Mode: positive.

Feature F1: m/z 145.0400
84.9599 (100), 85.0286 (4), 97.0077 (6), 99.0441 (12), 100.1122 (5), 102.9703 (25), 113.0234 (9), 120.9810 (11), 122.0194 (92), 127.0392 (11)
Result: No confident formula. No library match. RT 1.2 min.

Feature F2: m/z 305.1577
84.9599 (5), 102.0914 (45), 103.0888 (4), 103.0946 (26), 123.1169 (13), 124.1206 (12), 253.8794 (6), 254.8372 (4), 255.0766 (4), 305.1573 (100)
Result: Ion formula probably C12H26NaO7+. This ion alone may not settle the call. RT 0.9 min.

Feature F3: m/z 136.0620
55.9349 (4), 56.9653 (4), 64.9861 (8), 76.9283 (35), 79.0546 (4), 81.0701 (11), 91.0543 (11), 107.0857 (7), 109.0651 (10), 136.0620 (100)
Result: Ion formula probably C5H6N5+. A better scan would help confirm this. RT 1.3 min.

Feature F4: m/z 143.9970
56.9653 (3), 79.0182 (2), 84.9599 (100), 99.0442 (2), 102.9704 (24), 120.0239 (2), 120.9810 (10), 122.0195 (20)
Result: Reads as inorganic or metal-containing ion. RT 0.9 min.

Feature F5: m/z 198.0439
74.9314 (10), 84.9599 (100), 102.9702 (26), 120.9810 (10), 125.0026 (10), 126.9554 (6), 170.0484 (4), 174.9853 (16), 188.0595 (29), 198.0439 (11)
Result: Likely calcium adduct ion: CaC7H12NO3+. RT 0.9 min.

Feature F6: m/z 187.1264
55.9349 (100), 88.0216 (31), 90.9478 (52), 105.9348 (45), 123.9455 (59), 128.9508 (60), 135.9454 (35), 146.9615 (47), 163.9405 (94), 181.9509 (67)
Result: Reads as inorganic or metal-containing ion. A better scan would help confirm this. RT 1.2 min.

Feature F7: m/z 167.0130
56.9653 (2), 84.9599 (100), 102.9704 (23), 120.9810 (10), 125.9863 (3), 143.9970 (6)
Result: Reads as inorganic or metal-containing ion. RT 1.2 min.

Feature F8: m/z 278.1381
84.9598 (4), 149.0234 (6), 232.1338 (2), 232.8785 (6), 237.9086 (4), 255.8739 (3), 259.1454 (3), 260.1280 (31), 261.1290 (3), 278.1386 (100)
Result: Ion formula probably C15H20NO4+. RT 1.4 min.
Peaks:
m/z 278.1386 C15H20NO4+ precursor
m/z 260.1280 C15H18NO3+ loss of H2O
m/z 232.1338 C14H18NO2+ loss of CH2O2
m/z 149.0234 C8H5O3+

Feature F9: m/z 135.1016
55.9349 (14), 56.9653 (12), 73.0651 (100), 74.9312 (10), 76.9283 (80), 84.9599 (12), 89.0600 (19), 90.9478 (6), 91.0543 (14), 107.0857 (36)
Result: [M+H]+ of C6H14O3; best candidate, uncertain: 2-(2-Ethoxyethoxy)ethanol, CCOCCOCCO. Much of the strong signal is not assigned to this ion. RT 0.9 min.

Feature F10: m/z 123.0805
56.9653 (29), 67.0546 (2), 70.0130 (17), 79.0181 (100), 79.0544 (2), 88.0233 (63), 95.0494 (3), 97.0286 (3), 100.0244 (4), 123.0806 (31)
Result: Ion C8H11O+, likely [M+H]+ of C8H10O; structure open. RT 1.4 min.

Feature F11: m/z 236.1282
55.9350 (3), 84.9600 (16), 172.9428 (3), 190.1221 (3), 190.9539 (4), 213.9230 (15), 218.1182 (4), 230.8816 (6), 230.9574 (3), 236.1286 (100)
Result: Ion formula C13H18NO3+; adduct and structure open. A better scan would help confirm this. RT 1.2 min.

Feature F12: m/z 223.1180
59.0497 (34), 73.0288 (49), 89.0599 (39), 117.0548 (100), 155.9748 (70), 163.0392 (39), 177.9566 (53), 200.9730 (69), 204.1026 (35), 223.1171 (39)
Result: Ion C9H19O6+, likely [M+H]+ of C9H18O6; structure open. RT 1.4 min.

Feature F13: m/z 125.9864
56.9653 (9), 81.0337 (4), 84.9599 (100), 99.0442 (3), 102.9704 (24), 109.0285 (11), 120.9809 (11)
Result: Likely calcium adduct ion: CaC3H4NO2+. RT 1.2 min.

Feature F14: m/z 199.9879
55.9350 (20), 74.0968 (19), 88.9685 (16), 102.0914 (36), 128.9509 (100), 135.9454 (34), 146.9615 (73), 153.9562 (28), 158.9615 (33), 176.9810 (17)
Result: Reads as inorganic or metal-containing ion. RT 1.3 min.

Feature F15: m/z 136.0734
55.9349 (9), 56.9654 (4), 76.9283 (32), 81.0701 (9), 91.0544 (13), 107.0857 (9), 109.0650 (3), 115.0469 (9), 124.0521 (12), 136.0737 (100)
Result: Ion formula C6H11NNaO+; adduct and structure open. This ion alone may not settle the call. RT 1.1 min.

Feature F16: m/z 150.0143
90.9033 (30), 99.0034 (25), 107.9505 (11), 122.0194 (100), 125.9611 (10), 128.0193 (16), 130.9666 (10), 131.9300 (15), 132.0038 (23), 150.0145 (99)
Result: Neutral losses: H2O to 132.0038, CO to 122.0194. No confident formula. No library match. RT 1.2 min.

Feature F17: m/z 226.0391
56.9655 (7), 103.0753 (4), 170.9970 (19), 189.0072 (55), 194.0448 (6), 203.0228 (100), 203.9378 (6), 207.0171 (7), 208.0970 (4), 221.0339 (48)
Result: Reads as metal adduct ion. RT 1.3 min.

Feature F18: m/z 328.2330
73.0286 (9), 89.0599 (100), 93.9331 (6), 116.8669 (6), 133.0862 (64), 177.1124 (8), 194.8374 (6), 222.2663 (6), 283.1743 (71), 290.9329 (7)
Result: [M+NH4]+ of C14H30O7; best candidate, uncertain: CCOCCOCCOCCOCCOCCOCCO. RT 1.4 min.
Ranked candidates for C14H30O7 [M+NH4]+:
CCOCCOCCOCCOCCOCCOCCO, p=0.61
something else, p=0.39
Peaks:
m/z 283.1743 C12H27O7+ loss of C2H7N
m/z 177.1124 C8H17O4+
m/z 133.0862 C6H13O3+
m/z 89.0599 C4H9O2+
m/z 73.0286 C3H5O2+

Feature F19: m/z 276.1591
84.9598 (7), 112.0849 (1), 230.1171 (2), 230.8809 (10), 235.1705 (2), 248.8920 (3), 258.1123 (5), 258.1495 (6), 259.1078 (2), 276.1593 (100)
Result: Ion formula C16H22NO3+; adduct and structure open. A better scan would help confirm this. RT 1.2 min.

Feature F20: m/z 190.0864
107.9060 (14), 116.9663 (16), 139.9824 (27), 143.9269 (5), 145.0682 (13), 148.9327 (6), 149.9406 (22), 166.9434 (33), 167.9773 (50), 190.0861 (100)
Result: Ion formula probably C11H12NO2+. RT 1.4 min.

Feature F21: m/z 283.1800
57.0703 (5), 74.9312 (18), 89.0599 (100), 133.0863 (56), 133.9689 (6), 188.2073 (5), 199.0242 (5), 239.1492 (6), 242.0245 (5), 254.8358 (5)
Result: Fragments with one fitting formula: 133.0863 C6H13O3+, 89.0599 C4H9O2+. Possible markers: 133.0863 (polyethylene glycol unit), 89.0599 (polyethylene glycol unit). Formula candidates: C10H27N4O3S+ (53% of fragment height). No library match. RT 1.4 min.

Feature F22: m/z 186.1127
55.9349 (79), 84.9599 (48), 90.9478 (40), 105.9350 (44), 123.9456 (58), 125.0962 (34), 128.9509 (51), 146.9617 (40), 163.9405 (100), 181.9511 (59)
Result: Reads as inorganic or metal-containing ion. RT 1.3 min.

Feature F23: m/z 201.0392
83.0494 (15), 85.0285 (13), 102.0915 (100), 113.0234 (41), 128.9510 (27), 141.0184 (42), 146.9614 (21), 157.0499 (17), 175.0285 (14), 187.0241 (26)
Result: Ion formula probably C8H9O6+. RT 1.4 min.
Peaks:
m/z 187.0241 C7H7O6+ loss of CH2
m/z 157.0499 C7H9O4+ loss of CO2
m/z 141.0184 C6H5O4+ loss of C2H4O2
m/z 113.0234 C5H5O3+ loss of C3H4O3
m/z 85.0285 C4H5O2+
m/z 83.0494 C5H7O+

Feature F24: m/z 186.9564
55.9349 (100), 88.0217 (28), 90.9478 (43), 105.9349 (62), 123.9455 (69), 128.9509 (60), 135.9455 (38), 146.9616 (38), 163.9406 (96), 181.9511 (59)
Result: Reads as inorganic or metal-containing ion. RT 1.1 min.

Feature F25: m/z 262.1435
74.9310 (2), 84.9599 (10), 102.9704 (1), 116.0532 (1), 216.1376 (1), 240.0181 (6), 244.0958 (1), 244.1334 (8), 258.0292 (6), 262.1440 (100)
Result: Ion formula probably C15H20NO3+. This ion alone may not settle the call. RT 1.2 min.

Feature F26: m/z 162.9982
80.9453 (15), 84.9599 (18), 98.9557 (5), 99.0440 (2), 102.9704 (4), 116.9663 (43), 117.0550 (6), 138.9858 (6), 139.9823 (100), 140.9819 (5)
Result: Reads as inorganic or metal-containing ion. RT 1.3 min.

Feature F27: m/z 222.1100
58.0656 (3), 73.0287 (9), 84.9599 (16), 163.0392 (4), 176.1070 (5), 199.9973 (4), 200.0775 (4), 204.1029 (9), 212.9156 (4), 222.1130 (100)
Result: Fragments with one fitting formula: 73.0287 C3H5O2+, 58.0656 C3H8N+. No confident formula. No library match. RT 1.0 min.

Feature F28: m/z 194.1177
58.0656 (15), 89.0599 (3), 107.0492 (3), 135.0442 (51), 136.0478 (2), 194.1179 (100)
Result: Ion C11H16NO2+, likely [M]+ of C11H16NO2; structure open. RT 1.0 min.
Ranked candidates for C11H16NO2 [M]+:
(4-carboxyphenyl)methyl-trimethylazanium, C[N+](C)(C)Cc1ccc(C(=O)O)cc1, p=0.57
(3-carboxyphenyl)methyl-trimethylazanium, C[N+](C)(C)Cc1cccc(C(=O)O)c1, p=0.06
something else, p=0.37
Peaks:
m/z 194.1179 C11H16NO2+ precursor
m/z 135.0442 C8H7O2+ loss of C3H9N
m/z 107.0492 C7H7O+ loss of C4H9NO
m/z 58.0656 C3H8N+

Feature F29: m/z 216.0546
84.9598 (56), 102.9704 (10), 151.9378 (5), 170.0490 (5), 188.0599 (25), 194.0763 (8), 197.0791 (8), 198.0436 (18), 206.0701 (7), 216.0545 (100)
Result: Likely calcium adduct ion: CaC7H14NO4+. RT 1.0 min.

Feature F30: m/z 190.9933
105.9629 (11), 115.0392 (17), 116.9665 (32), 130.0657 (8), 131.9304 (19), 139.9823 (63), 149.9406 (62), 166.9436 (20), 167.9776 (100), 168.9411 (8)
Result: Reads as inorganic or metal-containing ion. RT 0.9 min.

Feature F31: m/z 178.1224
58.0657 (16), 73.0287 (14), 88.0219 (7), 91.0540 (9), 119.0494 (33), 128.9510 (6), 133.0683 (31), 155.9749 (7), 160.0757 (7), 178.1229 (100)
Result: Ion formula C11H16NO+; adduct and structure open. RT 1.3 min.

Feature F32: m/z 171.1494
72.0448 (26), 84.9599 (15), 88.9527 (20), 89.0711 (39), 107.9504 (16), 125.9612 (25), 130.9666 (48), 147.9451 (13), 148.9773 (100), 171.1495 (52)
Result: Ion formula probably C9H19N2O+. Much of the strong signal is not assigned to this ion. RT 1.0 min.

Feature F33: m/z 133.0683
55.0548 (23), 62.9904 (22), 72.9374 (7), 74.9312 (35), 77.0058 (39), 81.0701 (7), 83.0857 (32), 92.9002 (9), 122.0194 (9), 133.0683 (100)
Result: Ion formula probably C6H13OS+. RT 1.3 min.
Ranked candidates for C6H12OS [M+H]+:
1-sulfinylhexane, CCCCCC=S=O, p=0.17
3-methyl-1-sulfinylpentane, CCC(C)CC=S=O, p=0.04
something else, p=0.79
Peaks:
m/z 133.0683 C6H13OS+ precursor
m/z 83.0857 C6H11+ loss of H2OS
m/z 81.0701 C6H9+ loss of H4OS
m/z 77.0058 C2H5OS+ loss of C4H8
m/z 62.9904 CH3OS+ loss of C5H10
m/z 55.0548 C4H7+ loss of C2H6OS

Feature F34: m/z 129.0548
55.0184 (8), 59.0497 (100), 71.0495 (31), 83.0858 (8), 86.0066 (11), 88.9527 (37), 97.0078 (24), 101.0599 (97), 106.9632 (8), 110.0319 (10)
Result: Ion C6H9O3+, likely [M+H]+ of C6H8O3; structure open. RT 1.1 min.
Ranked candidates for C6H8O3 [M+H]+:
4-methoxy-2-methyl-2H-furan-5-one, COC1=CC(C)OC1=O, p=0.08
COC1=C(C)OCC1=O (in silico), p=0.06
something else, p=0.86
Peaks:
m/z 101.0599 C5H9O2+ loss of CO
m/z 71.0495 C4H7O+ loss of C2H2O2
m/z 59.0497 C3H7O+ loss of C3H2O2
m/z 55.0184 C3H3O+ loss of C3H6O2

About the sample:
Source given for the study: environmental samples
Acquired on: Q Exactive
Preparation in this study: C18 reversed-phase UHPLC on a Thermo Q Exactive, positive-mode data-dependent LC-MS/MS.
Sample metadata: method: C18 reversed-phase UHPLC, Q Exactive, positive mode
Project: EMP 500 Metabolomics
Keywords: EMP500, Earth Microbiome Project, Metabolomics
